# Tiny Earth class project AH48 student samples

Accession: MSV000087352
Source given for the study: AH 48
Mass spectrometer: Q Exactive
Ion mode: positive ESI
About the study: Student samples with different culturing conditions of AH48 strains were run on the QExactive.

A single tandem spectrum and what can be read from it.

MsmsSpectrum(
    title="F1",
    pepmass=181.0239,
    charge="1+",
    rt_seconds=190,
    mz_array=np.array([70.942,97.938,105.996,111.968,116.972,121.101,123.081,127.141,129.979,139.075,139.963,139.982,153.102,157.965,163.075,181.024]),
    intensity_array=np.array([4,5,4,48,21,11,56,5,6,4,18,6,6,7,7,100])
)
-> Likely inorganic or metal-containing ion. Confidence 0.80.
